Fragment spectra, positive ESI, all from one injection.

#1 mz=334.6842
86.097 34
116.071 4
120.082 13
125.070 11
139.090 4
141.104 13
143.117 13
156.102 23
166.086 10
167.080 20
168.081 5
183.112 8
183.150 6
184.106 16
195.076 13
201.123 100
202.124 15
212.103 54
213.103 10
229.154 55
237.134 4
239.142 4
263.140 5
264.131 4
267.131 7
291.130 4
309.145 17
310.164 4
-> By mass alone: 120.082 C8H10N+, 86.097 C5H12N+. Possible markers: 86.097 (leucine or isoleucine immonium). No confident formula. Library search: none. tR 2.6 min.

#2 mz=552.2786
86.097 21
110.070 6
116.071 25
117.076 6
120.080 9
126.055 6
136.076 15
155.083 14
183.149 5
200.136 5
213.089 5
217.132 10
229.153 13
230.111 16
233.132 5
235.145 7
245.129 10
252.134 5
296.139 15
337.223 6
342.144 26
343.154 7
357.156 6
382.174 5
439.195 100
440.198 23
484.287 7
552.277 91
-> Tentatively CCC(C)C(NC(=O)C1CCCN1C(=O)C(Cc1ccccc1)NC(=O)C1CCCN1C(=O)CN)C(=O)O or a related isomer (C27H39N5O6, [M+Na]+). (p = 0.51). tR 2.9 min.
Fragment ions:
552.277 = C27H39N5NaO6+ (precursor)
439.195 = C21H28N4NaO5+
296.139 = C17H18N3O2+
252.134 = C12H18N3O3+
233.132 = C18H17+
230.111 = C7H17N3NaO4+
229.153 = C9H22N2NaO3+
217.132 = C11H18N2NaO+
213.089 = C12H14NaO2+
200.136 = C7H19N3NaO2+
183.149 = C10H19N2O+
136.076 = C8H10NO+
126.055 = C6H8NO2+
116.071 = C5H10NO2+
Chance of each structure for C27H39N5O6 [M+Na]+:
CCC(C)C(NC(=O)C1CCCN1C(=O)C(Cc1ccccc1)NC(=O)C1CCCN1C(=O)CN)C(=O)O 0.11
CC(C)CC(NC(=O)C1CCCN1C(=O)C(Cc1ccccc1)NC(=O)C1CCCN1C(=O)CN)C(=O)O 0.05
not listed 0.84

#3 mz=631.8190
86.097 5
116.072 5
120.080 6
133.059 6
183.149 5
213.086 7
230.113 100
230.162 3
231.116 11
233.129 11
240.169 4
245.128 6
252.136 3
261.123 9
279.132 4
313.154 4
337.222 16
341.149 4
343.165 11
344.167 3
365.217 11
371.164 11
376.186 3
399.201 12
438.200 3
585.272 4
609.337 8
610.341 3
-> By mass alone: 120.080 C8H10N+, 86.097 C5H12N+. No confident formula. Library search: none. tR 2.8 min.

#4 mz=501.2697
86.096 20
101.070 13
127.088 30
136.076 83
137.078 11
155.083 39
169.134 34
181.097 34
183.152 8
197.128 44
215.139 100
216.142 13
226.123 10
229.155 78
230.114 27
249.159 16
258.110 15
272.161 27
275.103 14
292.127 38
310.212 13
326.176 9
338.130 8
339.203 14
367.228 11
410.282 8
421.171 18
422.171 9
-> By mass alone: 169.134 C9H17N2O+, 136.076 C8H10NO+, 101.070 C4H9N2O+, 86.096 C5H12N+. Possible markers: 136.076 (tyrosine immonium), 86.096 (leucine or isoleucine immonium). No confident formula. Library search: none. tR 2.7 min.

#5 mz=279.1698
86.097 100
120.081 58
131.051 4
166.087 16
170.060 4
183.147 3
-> Tentatively H-Leu-Phe-OH, CC(C)CC(N)C(=O)NC(Cc1ccccc1)C(=O)O or a related isomer (C15H22N2O3, [M+H]+). Class: Carboxylic acids and derivatives. (p = 0.51). tR 2.6 min.
Fragment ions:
166.087 = C9H12NO2+
120.081 = C8H10N+
86.097 = C5H12N+
Chance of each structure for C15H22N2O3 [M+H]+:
H-Leu-Phe-OH, CC(C)CC(N)C(=O)NC(Cc1ccccc1)C(=O)O 0.51
H-Ile-Phe, CCC(C)C(N)C(=O)NC(Cc1ccccc1)C(=O)O 0.06
not listed 0.43

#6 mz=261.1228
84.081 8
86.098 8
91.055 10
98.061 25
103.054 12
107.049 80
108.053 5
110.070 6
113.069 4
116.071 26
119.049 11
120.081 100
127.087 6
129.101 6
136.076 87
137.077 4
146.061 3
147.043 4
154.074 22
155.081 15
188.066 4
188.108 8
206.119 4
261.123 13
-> [M+H]+ of C14H16N2O3; probably cyclo(tyrosyl-prolyl), O=C1NC(Cc2ccc(O)cc2)C(=O)N2CCCC12 or a near isomer. (p = 0.85). tR 2.5 min.
Fragment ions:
261.123 = C14H17N2O3+ (precursor)
188.108 = C12H14NO+ (C2H3NO2 lost)
155.081 = C7H11N2O2+
154.074 = C7H10N2O2+•
136.076 = C8H10NO+
127.087 = C6H11N2O+
120.081 = C8H10N+
119.049 = C8H7O+
116.071 = C5H10NO2+
107.049 = C7H7O+
103.054 = C8H7+
84.081 = C5H10N+
Chance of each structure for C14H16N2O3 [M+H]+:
cyclo(tyrosyl-prolyl), O=C1NC(Cc2ccc(O)cc2)C(=O)N2CCCC12 0.85
O=C1NC2CCCN(C2=O)C1Cc1ccc(O)cc1 0.05
not listed 0.10

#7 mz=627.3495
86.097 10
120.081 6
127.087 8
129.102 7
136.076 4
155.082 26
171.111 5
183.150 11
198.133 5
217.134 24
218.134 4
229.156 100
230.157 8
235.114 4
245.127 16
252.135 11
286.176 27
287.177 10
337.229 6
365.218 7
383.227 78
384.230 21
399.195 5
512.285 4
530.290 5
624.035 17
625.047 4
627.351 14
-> Tentatively Isoleucine, L-prolyl-phenylalanyl-prolylglycyl-prolyl-, CCC(C)C(NC(=O)C1CCCN1C(=O)CNC(=O)C1CCCN1C(=O)C(Cc1ccccc1)NC(=O)C1CCCN1)C(=O)O or a related isomer (C32H46N6O7, [M+H]+). (p = 0.69). tR 2.8 min.
Fragment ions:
627.351 = C32H47N6O7+ (precursor)
512.285 = C27H38N5O5+
383.227 = C18H31N4O5+
365.218 = C18H29N4O4+
337.229 = C22H29N2O+
286.176 = C13H24N3O4+
252.135 = C12H18N3O3+
235.114 = C6H15N6O4+
229.156 = C11H21N2O3+
217.134 = C13H17N2O+
183.150 = C10H19N2O+
155.082 = C7H11N2O2+
136.076 = C8H10NO+
129.102 = C6H13N2O+
127.087 = C6H11N2O+
120.081 = C8H10N+
86.097 = C5H12N+
Chance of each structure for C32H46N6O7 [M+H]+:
Isoleucine, L-prolyl-phenylalanyl-prolylglycyl-prolyl-, CCC(C)C(NC(=O)C1CCCN1C(=O)CNC(=O)C1CCCN1C(=O)C(Cc1ccccc1)NC(=O)C1CCCN1)C(=O)O 0.69
CC(C)CC(NC(=O)C1CCCN1C(=O)CNC(=O)C1CCCN1C(=O)C(Cc1ccccc1)NC(=O)C1CCCN1)C(=O)O (in silico) 0.03
not listed 0.28

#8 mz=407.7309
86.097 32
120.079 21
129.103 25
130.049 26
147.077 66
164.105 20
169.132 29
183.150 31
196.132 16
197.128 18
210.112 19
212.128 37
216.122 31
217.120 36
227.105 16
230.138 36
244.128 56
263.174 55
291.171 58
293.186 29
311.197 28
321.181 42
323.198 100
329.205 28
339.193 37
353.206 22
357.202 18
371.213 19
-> By mass alone: 129.103 C6H13N2O+, 86.097 C5H12N+. Possible markers: 86.097 (leucine or isoleucine immonium). No confident formula. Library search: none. tR 2.5 min.

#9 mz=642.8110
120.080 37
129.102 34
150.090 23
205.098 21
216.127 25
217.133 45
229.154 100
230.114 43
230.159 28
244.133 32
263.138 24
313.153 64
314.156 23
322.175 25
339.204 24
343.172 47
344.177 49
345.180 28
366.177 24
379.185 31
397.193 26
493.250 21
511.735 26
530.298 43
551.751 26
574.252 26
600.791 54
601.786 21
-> By mass alone: 129.102 C6H13N2O+, 120.080 C8H10N+. Possible markers: 120.080 (phenylalanine immonium). No confident formula. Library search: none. tR 2.9 min.

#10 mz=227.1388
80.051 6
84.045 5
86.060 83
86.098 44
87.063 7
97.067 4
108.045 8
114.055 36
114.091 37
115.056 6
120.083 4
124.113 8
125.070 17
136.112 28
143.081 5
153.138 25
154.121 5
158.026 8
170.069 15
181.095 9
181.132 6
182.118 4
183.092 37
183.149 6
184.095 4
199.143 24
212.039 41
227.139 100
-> [M+H]+ of C11H18N2O3; probably cyclo(L-Leu-L-4-Hyp), CC(C)CC1NC(=O)C2CC(O)CN2C1=O or a near isomer. (p = 0.82). tR 2.5 min.
Fragment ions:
227.139 = C11H19N2O3+ (precursor)
199.143 = C10H19N2O2+ (CO lost)
183.149 = C10H19N2O+ (CO2 lost)
182.118 = C10H16NO2+ (CH3NO lost)
170.069 = C7H10N2O3+•
153.138 = C9H17N2+ (C2H2O3 lost)
143.081 = C6H11N2O2+ (C5H8O lost)
136.112 = C9H14N+ (C2H5NO3 lost)
125.070 = C6H9N2O+
114.091 = C6H12NO+
114.055 = C5H8NO2+
108.045 = C6H6NO+
86.060 = C4H8NO+
84.045 = C4H6NO+
Chance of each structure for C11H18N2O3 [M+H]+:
cyclo(L-Leu-L-4-Hyp), CC(C)CC1NC(=O)C2CC(O)CN2C1=O 0.26
CC(C)CC1NC(=O)C2C(O)CCN2C1=O 0.13
CCC(C)C1NC(=O)C2CC(O)CN2C1=O 0.05
not listed 0.56

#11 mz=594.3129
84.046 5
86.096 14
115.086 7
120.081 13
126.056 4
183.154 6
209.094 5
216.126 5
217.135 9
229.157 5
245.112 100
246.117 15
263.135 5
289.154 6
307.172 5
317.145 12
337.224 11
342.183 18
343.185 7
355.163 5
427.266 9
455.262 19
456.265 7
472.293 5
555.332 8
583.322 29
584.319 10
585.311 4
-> By mass alone: 120.081 C8H10N+, 115.086 C5H11N2O+, 86.096 C5H12N+. No confident formula. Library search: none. tR 2.9 min.

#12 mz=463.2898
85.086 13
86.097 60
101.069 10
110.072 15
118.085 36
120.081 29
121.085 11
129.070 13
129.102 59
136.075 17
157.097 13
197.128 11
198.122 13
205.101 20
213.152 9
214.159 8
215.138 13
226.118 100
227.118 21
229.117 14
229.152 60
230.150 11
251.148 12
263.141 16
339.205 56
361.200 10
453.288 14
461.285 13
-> Best ion formula, uncertain: C22H40N4NaO5+. This ion alone may not settle the call. (p = 0.59). tR 2.7 min.
Fragment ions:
251.148 = C10H20N4NaO2+
229.152 = C9H22N2NaO3+
229.117 = C8H18N2NaO4+
227.118 = C14H15N2O+
226.118 = C10H16N3O3+
214.159 = C15H20N+
205.101 = C16H13+
198.122 = C7H17N3NaO2+
197.128 = C10H17N2O2+
157.097 = C7H13N2O2+
136.075 = C8H10NO+
129.102 = C6H13N2O+
129.070 = C10H9+
120.081 = C8H10N+
86.097 = C5H12N+

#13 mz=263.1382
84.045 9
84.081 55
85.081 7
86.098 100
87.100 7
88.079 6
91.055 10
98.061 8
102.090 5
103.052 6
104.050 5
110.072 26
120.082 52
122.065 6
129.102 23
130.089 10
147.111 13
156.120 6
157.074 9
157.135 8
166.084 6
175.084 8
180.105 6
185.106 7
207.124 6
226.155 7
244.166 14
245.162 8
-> Likely formula C14H18N2O3 ([M+H]+, ion C14H19N2O3+). Class: Carboxylic acids and derivatives. A better scan would help confirm this. (p = 0.81). tR 2.4 min.
Fragment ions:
129.102 = C6H13N2O+
120.082 = C8H10N+
91.055 = C7H7+
84.081 = C5H10N+
84.045 = C4H6NO+
Chance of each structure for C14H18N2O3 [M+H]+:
Prolylyphenylalanine, O=C(O)C(Cc1ccccc1)NC(=O)C1CCCN1 0.24
not listed 0.76

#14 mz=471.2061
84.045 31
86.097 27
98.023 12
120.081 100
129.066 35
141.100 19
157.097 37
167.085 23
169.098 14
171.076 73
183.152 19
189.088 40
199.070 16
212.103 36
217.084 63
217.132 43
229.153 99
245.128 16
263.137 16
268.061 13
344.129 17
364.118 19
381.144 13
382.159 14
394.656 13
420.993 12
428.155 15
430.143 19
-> By mass alone: 171.076 C7H11N2O3+, 129.066 C5H9N2O2+, 120.081 C8H10N+, 98.023 C4H4NO2+. Possible markers: 120.081 (phenylalanine immonium). No confident formula. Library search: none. tR 2.9 min.

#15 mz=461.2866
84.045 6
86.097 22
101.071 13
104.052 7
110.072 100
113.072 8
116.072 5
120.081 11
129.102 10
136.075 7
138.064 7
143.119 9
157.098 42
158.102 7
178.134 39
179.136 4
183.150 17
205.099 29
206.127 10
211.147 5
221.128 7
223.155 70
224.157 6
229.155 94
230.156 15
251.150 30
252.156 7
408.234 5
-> By mass alone: 120.081 C8H10N+, 113.072 C5H9N2O+, 101.071 C4H9N2O+, 86.097 C5H12N+, 84.045 C4H6NO+. Possible markers: 86.097 (leucine or isoleucine immonium). No confident formula. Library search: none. tR 2.6 min.

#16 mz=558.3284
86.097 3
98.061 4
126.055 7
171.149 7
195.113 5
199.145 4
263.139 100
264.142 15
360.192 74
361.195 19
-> [M+H]+ of C29H43N5O6; probably CC(C)C(N)C(=O)NC(C(=O)N1CCCC1C(=O)N1CCCC1C(=O)NC(Cc1ccccc1)C(=O)O)C(C)C or a near isomer. Class: Polypeptides. (p = 0.78). tR 2.8 min.
Fragment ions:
360.192 = C19H26N3O4+
263.139 = C14H19N2O3+
195.113 = C10H15N2O2+
171.149 = C9H19N2O+
126.055 = C6H8NO2+
Chance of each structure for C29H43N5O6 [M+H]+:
CC(C)C(N)C(=O)NC(C(=O)N1CCCC1C(=O)N1CCCC1C(=O)NC(Cc1ccccc1)C(=O)O)C(C)C 0.78
not listed 0.22

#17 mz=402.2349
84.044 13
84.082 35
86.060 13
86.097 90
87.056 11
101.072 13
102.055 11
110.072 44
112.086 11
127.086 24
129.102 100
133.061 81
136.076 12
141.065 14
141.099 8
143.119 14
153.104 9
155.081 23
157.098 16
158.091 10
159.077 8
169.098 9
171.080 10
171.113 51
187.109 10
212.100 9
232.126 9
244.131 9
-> Likely formula C17H31N5O6 ([M+H]+, ion C17H32N5O6+). (p = 0.76). tR 2.3 min.
Fragment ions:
171.113 = C8H15N2O2+
171.080 = C12H11O+
169.098 = C8H13N2O2+
159.077 = C6H11N2O3+
157.098 = C7H13N2O2+
155.081 = C7H11N2O2+
143.119 = C7H15N2O+
136.076 = C8H10NO+
133.061 = C4H9N2O3+
129.102 = C6H13N2O+
127.086 = C6H11N2O+
112.086 = C5H10N3+
110.072 = C5H8N3+
102.055 = C4H8NO2+
101.072 = C4H9N2O+
86.097 = C5H12N+
86.060 = C4H8NO+
84.082 = C5H10N+
84.044 = C4H6NO+

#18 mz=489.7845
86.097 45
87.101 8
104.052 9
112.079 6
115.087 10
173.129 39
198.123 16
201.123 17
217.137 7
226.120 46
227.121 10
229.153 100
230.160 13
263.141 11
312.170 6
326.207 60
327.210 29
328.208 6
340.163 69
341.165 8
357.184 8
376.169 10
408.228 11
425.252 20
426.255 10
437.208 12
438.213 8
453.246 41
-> By mass alone: 115.087 C5H11N2O+, 86.097 C5H12N+. Possible markers: 86.097 (leucine or isoleucine immonium). No confident formula. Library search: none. tR 2.8 min.

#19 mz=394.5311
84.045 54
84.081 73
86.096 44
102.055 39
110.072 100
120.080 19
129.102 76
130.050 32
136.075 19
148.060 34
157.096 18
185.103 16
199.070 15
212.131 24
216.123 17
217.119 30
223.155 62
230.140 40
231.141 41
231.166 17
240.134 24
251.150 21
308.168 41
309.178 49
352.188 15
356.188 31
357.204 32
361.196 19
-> By mass alone: 130.050 C5H8NO3+, 120.080 C8H10N+, 102.055 C4H8NO2+, 86.096 C5H12N+, 84.081 C5H10N+, 84.045 C4H6NO+. Possible markers: 120.080 (phenylalanine immonium), 86.096 (leucine or isoleucine immonium), 84.081 (lysine or pipecolate immonium). No confident formula. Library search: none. tR 2.3 min.

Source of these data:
Instrument: maXis
Study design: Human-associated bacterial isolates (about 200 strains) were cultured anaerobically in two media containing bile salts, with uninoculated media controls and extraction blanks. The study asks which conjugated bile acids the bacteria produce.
Sample: medium: reinforced clostridial medium with bile salts; run type: medium control; method: polar C18 reverse phase, positive ESI, maXis Q-ToF; extract: methanol; strain: Propionibacterium acnes HL060PA1; time: 72 h anaerobic incubation
Study: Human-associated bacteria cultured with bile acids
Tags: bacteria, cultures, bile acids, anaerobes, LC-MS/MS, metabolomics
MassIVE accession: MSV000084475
